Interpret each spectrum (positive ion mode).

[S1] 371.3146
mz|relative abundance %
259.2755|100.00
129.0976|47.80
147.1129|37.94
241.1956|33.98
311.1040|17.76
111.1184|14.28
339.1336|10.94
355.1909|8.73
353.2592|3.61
Tentative composition C22H43O4+. This scan alone may not settle the call. Some main peaks are unassigned, so the spectrum may be mixed. Eluted at 11.8 min.

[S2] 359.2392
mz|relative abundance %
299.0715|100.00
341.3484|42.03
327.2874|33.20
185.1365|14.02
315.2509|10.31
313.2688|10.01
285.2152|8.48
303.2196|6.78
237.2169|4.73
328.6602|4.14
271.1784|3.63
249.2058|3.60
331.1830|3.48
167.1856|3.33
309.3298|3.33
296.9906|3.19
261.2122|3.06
Likely siloxane background ion. This scan alone may not settle the call. Estimated probability 0.93. Eluted at 11.8 min.

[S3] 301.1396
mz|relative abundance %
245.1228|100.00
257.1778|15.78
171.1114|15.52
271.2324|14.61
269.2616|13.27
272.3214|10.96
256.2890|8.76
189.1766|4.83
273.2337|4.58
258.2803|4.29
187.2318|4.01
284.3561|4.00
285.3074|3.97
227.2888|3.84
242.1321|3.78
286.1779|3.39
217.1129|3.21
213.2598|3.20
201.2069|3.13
Tentative composition C16H22NaO4+. This ion alone may not settle the call. Some main peaks are unassigned, so the spectrum may be mixed. Eluted at 11.9 min.

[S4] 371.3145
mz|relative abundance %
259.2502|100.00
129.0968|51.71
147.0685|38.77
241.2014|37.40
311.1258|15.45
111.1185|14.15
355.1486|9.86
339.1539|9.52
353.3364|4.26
Tentative composition C22H43O4+. This scan alone may not settle the call. Some main peaks are unassigned, so the spectrum may be mixed. Eluted at 11.8 min.

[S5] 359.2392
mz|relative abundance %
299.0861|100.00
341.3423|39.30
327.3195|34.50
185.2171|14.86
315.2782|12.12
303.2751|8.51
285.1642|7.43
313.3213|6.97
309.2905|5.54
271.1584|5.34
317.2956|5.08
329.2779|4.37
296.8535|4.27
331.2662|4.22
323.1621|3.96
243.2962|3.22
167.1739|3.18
Likely siloxane background ion. This scan alone may not settle the call. Estimated probability 0.93. Eluted at 11.9 min.

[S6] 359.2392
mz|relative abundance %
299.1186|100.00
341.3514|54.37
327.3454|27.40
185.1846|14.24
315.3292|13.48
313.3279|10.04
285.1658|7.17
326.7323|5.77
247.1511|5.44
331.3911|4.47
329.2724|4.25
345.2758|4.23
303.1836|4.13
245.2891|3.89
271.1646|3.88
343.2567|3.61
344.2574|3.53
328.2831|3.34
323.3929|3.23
Likely siloxane background ion. This scan alone may not settle the call. Estimated probability 0.93. Eluted at 11.9 min.

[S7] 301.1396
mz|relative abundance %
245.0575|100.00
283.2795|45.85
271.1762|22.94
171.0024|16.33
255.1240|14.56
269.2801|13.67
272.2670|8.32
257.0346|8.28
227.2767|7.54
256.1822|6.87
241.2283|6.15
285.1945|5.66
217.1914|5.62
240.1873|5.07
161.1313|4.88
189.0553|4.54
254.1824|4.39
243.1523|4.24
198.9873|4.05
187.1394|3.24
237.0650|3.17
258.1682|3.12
Tentative composition C16H22NaO4+. This ion alone may not settle the call. Some main peaks are unassigned, so the spectrum may be mixed. Eluted at 11.9 min.

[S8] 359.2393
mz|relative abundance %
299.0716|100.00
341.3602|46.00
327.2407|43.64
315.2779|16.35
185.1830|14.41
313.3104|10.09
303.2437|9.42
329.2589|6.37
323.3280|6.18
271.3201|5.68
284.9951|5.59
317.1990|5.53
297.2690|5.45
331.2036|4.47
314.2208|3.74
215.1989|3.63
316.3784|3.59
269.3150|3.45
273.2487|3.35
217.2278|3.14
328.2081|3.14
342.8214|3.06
Likely siloxane background ion. This scan alone may not settle the call. Estimated probability 0.93. Eluted at 11.8 min.

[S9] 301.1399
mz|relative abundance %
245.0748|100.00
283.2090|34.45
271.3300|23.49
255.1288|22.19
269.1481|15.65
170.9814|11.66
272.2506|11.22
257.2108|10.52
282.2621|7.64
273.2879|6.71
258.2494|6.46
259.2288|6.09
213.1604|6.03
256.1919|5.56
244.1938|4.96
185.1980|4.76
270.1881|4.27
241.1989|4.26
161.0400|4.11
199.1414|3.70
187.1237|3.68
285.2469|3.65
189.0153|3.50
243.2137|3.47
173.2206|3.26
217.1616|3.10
Tentative composition C16H22NaO4+. This ion alone may not settle the call. Some main peaks are unassigned, so the spectrum may be mixed. Eluted at 11.9 min.

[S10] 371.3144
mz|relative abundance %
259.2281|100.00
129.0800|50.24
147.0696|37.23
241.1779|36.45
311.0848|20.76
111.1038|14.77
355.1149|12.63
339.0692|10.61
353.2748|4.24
Tentative composition C22H43O4+. This scan alone may not settle the call. Some main peaks are unassigned, so the spectrum may be mixed. Eluted at 11.9 min.

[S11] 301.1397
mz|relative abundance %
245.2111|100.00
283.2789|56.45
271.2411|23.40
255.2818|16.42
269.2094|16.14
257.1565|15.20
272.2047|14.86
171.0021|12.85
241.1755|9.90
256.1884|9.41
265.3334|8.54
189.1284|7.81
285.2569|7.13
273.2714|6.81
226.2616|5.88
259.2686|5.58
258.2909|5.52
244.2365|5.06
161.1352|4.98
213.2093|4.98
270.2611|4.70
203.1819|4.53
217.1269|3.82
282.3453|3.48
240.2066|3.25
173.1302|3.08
Tentative composition C16H22NaO4+. This ion alone may not settle the call. Some main peaks are unassigned, so the spectrum may be mixed. Eluted at 11.9 min.

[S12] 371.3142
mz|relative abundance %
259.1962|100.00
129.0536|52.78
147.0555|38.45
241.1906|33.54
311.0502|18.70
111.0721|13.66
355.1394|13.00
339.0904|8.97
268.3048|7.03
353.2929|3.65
Tentative composition C22H43O4+. This scan alone may not settle the call. Some main peaks are unassigned, so the spectrum may be mixed. Eluted at 11.8 min.

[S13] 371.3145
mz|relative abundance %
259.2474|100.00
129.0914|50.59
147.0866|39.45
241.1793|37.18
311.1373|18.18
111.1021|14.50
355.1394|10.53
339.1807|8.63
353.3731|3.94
Tentative composition C22H43O4+. This scan alone may not settle the call. Some main peaks are unassigned, so the spectrum may be mixed. Eluted at 11.8 min.

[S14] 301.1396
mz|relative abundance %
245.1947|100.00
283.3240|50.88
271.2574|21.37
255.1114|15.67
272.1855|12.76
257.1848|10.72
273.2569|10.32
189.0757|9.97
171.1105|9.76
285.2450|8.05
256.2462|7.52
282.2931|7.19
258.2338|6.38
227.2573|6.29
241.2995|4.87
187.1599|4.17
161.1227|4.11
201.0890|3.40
Tentative composition C16H22NaO4+. This ion alone may not settle the call. Some main peaks are unassigned, so the spectrum may be mixed. Eluted at 11.9 min.

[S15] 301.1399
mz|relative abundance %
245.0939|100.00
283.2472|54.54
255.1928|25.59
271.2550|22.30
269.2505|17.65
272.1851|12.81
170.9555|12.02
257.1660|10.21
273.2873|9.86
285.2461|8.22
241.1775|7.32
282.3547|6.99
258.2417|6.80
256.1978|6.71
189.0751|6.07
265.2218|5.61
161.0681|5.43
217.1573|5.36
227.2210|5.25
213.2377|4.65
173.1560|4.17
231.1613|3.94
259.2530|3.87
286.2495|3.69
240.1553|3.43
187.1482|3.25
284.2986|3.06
Tentative composition C16H22NaO4+. This ion alone may not settle the call. Some main peaks are unassigned, so the spectrum may be mixed. Eluted at 11.9 min.

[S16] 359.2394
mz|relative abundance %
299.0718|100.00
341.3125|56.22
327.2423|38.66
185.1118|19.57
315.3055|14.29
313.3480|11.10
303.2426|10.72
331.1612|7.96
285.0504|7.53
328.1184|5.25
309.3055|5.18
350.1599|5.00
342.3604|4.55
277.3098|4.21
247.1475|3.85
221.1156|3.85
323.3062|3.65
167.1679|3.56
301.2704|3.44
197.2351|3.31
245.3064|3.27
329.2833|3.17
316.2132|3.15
Likely siloxane background ion. This scan alone may not settle the call. Estimated probability 0.93. Eluted at 11.8 min.

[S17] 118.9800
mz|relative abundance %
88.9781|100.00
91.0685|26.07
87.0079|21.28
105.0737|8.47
Likely inorganic or metal-containing ion. This scan alone may not settle the call. Estimated probability 0.78. Eluted at 11.8 min.

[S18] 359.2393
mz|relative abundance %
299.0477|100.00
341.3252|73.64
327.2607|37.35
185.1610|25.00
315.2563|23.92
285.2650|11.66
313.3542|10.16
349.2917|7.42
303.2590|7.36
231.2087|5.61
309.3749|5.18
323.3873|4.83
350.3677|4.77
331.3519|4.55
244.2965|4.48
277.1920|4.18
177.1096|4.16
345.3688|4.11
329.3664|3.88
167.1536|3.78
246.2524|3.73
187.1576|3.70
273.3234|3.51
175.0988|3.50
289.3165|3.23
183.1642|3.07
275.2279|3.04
Likely siloxane background ion. This scan alone may not settle the call. Estimated probability 0.93. Eluted at 11.8 min.

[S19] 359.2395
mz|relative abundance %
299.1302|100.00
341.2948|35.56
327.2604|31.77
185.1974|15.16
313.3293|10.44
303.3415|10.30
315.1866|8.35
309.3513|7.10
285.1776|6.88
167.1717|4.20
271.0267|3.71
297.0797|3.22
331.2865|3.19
Likely siloxane background ion. This scan alone may not settle the call. Estimated probability 0.93. Eluted at 11.9 min.

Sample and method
MS platform: LTQ Orbitrap Velos (Thermo Scientific)
Run type: pooled QC
Title: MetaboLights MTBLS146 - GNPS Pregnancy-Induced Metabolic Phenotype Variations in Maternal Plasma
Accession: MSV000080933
